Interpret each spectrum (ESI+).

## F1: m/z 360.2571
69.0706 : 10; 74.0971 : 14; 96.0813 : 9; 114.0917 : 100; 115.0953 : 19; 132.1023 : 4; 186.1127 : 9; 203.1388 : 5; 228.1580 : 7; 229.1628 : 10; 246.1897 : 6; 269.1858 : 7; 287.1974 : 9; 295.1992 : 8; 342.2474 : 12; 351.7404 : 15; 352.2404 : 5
Tentative composition C18H35N2O5+. The selected precursor is its M+1 isotope peak. Eluted at 224 s.

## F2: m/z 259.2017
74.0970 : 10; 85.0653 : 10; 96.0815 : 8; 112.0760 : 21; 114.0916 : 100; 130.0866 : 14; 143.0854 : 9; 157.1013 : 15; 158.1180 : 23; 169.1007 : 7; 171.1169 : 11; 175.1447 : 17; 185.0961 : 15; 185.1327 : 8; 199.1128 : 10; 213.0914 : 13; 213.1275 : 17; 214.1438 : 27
Tentative composition C13H27N2O3+. Eluted at 223 s.
Assigned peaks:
- 214.1438 C11H20NO3+ loss of C2H7N
- 175.1447 C8H19N2O2+ loss of C5H8O
- 158.1180 C8H16NO2+ loss of C5H11NO
- 130.0866 C6H12NO2+ loss of C7H15NO
- 114.0916 C6H12NO+ loss of C7H15NO2
- 112.0760 C6H10NO+ loss of C7H17NO2
- 96.0815 C6H10N+ loss of C7H17NO3
- 85.0653 C5H9O+ loss of C8H18N2O2
- 74.0970 C4H12N+ loss of C9H15NO3

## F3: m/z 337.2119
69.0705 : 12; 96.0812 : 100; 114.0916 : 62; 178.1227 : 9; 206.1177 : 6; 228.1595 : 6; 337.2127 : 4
Ion C18H29N2O4+, likely [M+H]+ of C18H28N2O4; structure open. Eluted at 220 s.
Assigned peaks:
- 337.2127 C18H29N2O4+ precursor
- 228.1595 C12H22NO3+ loss of C6H7NO
- 206.1177 C12H16NO2+ loss of C6H13NO2
- 178.1227 C11H16NO+ loss of C7H13NO3
- 114.0916 C6H12NO+
- 96.0812 C6H10N+
- 69.0705 C5H9+

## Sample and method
Source given for the study: environmental samples
Acquired on: Q Exactive HF
Preparation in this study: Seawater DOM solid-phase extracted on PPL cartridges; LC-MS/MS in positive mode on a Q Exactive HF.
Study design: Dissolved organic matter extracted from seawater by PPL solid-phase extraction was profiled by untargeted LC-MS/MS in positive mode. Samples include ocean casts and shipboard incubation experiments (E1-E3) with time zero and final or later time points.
Method: LC-MS/MS positive mode, Q Exactive HF
Setting: incubation experiment E1
Extract: PPL solid-phase extraction
Material: seawater dissolved organic matter
Project: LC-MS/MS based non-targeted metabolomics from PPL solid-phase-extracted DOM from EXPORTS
